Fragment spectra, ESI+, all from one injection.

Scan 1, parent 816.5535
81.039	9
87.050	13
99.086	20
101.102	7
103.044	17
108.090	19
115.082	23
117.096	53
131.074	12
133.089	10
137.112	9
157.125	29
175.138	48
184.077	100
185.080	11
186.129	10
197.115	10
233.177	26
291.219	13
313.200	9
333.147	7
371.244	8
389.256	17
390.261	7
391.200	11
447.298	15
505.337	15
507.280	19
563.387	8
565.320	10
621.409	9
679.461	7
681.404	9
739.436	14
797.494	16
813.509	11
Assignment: Tentative composition C47H79NO8P+. A better scan would help confirm this. RT = 524 s

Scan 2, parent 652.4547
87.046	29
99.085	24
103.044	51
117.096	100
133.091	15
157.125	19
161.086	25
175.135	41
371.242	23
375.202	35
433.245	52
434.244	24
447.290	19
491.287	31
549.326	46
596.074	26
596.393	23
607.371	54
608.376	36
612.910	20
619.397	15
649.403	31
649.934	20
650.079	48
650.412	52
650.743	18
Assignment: Precursor loses C4H8 to 596.393. Fragments with one fitting formula: 87.046 C4H7O2+. RT = 498 s

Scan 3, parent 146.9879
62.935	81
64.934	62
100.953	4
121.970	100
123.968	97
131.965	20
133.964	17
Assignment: Likely inorganic or metal-containing ion. RT = 414 s

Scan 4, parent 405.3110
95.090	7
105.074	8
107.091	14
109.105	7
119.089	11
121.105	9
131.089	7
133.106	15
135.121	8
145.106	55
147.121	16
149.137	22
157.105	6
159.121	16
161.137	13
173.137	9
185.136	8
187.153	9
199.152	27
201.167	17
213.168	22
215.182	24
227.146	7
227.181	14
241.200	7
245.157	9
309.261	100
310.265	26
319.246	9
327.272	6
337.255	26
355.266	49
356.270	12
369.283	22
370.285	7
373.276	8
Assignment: Tentative composition C27H42NaO+. This ion alone may not settle the call. Some main peaks are unassigned, so the spectrum may be mixed. RT = 408 s

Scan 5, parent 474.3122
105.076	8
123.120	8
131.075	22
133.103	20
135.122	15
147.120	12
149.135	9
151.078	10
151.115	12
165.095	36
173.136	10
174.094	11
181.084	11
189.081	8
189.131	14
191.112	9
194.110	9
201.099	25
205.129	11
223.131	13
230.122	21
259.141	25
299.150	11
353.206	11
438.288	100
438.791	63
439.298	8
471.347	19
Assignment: Precursor loses 2 H2O to 438.288. Fragments with one fitting formula: 149.135 C11H17+, 133.103 C10H13+. RT = 430 s

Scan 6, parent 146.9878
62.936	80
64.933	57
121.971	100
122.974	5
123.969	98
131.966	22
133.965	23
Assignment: Likely inorganic or metal-containing ion. RT = 478 s

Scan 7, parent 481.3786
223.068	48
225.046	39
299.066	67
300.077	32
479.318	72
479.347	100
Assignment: Likely siloxane background ion. RT = 475 s

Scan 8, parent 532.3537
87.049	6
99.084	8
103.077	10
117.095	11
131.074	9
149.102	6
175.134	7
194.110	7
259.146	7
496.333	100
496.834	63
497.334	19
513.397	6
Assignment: Precursor loses 2 H2O to 496.333. Fragments with one fitting formula: 103.077 C5H11O2+. RT = 459 s

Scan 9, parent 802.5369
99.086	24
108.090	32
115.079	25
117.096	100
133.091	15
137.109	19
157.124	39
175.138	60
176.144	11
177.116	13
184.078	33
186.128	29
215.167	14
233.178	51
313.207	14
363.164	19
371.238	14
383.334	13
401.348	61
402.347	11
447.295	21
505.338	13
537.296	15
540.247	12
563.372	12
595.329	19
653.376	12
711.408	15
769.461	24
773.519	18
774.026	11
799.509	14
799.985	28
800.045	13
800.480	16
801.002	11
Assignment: Tentative composition C46H77NO8P+. A better scan would help confirm this. RT = 499 s

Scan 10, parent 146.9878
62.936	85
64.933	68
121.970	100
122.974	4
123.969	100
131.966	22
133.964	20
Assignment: Likely inorganic or metal-containing ion. RT = 541 s

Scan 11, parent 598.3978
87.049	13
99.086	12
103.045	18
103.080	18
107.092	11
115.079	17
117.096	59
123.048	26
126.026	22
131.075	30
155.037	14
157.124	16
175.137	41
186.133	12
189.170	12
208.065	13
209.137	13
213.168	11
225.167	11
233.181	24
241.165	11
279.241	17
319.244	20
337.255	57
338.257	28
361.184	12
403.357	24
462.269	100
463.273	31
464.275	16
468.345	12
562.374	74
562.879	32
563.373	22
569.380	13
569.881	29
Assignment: Precursor loses 2 H2O to 562.374. Fragments with one fitting formula: 157.124 C9H17O2+. RT = 453 s

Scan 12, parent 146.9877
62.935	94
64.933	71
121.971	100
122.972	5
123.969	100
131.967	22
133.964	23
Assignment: Likely inorganic or metal-containing ion. RT = 443 s

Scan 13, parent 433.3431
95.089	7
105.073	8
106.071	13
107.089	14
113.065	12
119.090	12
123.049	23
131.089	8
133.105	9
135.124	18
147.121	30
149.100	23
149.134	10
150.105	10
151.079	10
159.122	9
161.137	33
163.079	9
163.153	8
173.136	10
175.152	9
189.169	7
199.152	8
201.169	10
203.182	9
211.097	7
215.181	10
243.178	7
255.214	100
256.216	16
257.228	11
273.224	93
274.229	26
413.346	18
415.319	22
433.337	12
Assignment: Fragments with one fitting formula: 149.134 C11H17+. RT = 434 s

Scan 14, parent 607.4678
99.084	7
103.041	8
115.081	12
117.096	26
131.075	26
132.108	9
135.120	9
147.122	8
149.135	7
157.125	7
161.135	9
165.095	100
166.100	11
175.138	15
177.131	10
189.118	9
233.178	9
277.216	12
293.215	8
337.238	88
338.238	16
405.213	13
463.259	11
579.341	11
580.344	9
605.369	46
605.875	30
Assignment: Fragments with one fitting formula: 157.125 C9H17O2+, 149.135 C11H17+. RT = 454 s

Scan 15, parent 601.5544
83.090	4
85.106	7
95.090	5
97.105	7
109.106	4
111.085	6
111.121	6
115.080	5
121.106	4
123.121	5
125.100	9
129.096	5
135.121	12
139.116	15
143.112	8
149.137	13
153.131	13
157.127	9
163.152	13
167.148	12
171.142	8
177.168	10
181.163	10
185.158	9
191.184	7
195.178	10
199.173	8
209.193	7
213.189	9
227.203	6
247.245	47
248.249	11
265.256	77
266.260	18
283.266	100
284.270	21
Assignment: Candidate ion formulas, none certain: C40H73O3+, score 0.16. RT = 439 s

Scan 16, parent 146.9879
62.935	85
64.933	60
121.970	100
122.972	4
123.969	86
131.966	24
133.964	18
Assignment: Likely inorganic or metal-containing ion. RT = 508 s

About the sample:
MS platform: impact
Run type: pooled QC
Method: LC-MS C18 positive ESI, maXis Impact
Accession: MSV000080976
